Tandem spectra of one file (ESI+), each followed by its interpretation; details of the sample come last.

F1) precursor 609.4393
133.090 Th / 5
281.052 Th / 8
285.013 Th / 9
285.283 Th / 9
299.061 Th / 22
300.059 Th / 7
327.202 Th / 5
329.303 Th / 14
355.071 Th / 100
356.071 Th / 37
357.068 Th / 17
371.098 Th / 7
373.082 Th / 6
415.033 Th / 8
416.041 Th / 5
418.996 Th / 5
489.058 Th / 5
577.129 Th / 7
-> Likely siloxane background ion. tR 28.8 min.

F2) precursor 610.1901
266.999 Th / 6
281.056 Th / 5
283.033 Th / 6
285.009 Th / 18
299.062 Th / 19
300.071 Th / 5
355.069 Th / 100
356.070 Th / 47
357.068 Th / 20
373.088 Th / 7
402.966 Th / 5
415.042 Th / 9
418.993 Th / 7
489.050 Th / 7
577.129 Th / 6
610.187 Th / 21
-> Likely siloxane background ion. tR 28.9 min.

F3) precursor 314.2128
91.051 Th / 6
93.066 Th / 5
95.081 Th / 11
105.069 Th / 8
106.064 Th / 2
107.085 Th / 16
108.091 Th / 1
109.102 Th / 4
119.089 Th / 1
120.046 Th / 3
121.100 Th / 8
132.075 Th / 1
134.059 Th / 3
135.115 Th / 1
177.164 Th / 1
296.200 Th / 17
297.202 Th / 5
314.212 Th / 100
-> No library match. No confident formula. Precursor loses H2O to 296.200. By mass alone: 109.102 C8H13+. tR 28.1 min.

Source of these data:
Organism: Streptomyces
Acquired on: micrOTOF-Q II
Sample metadata: insecticidal activity class: C; method: C18 reverse phase, ESI positive, micrOTOF-Q II; extract: ethyl acetate; setting: deep sea; material: bacterial culture extract; medium: A1 liquid medium
Data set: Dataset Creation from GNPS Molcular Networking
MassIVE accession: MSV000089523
